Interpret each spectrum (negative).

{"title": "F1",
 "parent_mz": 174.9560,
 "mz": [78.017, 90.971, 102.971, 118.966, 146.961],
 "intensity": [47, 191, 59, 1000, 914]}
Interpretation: Reads as calcium adduct ion (CaC3H3O6-). Estimated probability 0.89. Observed at 285 s. Collision energy 35.

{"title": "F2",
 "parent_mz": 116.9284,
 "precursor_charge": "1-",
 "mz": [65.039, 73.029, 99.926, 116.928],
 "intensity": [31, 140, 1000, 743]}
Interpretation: Likely inorganic or metal-containing ion. A better scan would help confirm this. Estimated probability 0.78. Observed at 285 s. Collision energy 35.

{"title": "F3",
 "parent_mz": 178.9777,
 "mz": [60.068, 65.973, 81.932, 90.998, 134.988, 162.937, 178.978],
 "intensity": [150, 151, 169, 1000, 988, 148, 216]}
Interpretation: Likely inorganic or metal-containing ion. Estimated probability 0.65. Observed at 285 s. Collision energy 35.

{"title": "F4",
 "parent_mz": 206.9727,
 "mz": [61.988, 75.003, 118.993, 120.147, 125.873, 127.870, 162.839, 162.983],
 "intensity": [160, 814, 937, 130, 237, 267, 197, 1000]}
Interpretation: Likely inorganic or metal-containing ion. Estimated probability 0.80. Observed at 285 s. Collision energy 35.

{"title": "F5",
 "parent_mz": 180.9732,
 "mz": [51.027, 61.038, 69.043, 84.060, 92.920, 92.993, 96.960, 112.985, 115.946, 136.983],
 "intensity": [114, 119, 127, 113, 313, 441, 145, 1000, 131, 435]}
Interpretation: Likely inorganic or metal-containing ion. Estimated probability 0.80. Observed at 286 s. Collision energy 35.

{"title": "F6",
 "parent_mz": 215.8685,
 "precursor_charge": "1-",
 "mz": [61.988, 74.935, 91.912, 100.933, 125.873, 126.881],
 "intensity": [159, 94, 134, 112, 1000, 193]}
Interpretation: Likely inorganic or metal-containing ion. Estimated probability 0.80. Observed at 286 s. Collision energy 35.

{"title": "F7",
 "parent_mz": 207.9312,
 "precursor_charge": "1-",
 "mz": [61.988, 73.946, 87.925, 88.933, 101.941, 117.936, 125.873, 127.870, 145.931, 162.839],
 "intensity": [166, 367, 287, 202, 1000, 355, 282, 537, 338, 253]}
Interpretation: Likely inorganic or metal-containing ion. Estimated probability 0.80. Observed at 287 s. Collision energy 35.

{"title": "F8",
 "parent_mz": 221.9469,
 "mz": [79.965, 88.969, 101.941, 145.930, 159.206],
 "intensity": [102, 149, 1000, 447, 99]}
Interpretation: Likely inorganic or metal-containing ion. A better scan would help confirm this. Estimated probability 0.78. Observed at 287 s. Collision energy 35.

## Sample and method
Organism: Vibrio cholerae
Acquired on: Thermo Fusion Orbitrap
Material: bacterial cells
Strain: N16961 background
Method: rp neg
Run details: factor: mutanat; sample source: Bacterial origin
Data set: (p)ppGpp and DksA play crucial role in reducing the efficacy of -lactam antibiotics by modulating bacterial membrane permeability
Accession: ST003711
